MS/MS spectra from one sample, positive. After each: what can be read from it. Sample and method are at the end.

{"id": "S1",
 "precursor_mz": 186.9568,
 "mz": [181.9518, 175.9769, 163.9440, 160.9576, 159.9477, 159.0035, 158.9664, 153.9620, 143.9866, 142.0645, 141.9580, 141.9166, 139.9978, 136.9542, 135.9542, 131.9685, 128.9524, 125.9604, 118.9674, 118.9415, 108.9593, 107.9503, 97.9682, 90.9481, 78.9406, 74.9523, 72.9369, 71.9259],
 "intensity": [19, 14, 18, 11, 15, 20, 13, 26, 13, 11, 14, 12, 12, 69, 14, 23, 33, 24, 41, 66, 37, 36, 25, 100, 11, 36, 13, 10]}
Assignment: Reads as inorganic or metal-containing ion. A better scan would help confirm this. Confidence 0.78. Eluted at 8.3 min.

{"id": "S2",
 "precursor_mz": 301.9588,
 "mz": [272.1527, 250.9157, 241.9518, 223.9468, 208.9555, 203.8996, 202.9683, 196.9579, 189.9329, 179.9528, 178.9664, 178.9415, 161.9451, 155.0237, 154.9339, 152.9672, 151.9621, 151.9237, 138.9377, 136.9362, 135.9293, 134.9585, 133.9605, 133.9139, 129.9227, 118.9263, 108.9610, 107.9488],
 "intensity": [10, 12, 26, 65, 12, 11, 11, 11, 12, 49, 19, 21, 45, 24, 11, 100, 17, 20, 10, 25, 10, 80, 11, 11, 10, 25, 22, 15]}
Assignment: Reads as inorganic or metal-containing ion. A better scan would help confirm this. Confidence 0.74. Eluted at 8.3 min.

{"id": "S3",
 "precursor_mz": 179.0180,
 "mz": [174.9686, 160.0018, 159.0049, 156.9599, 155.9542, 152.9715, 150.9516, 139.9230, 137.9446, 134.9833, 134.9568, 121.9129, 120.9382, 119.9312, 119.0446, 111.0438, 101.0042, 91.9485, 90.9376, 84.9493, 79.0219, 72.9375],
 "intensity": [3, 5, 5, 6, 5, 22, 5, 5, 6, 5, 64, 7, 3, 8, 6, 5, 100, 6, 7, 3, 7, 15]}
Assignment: Composition C4H12NaO2S2+; not identified further. This ion alone may not settle the call. Some main peaks are unassigned, so the spectrum may be mixed. Eluted at 8.4 min.

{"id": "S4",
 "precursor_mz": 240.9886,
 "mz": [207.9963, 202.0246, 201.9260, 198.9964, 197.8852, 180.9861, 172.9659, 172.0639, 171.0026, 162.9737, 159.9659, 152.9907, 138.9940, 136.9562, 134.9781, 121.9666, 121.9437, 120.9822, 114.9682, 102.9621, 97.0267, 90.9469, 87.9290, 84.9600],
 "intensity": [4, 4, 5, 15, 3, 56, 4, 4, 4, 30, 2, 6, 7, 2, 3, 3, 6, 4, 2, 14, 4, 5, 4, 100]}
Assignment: Reads as inorganic or metal-containing ion. Confidence 0.80. Eluted at 8.4 min.

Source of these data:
MS platform: Maxis II HD Bruker q-TOF
Study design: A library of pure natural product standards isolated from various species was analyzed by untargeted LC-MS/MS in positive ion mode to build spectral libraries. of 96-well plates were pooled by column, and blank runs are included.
Run type: standard
Dataset: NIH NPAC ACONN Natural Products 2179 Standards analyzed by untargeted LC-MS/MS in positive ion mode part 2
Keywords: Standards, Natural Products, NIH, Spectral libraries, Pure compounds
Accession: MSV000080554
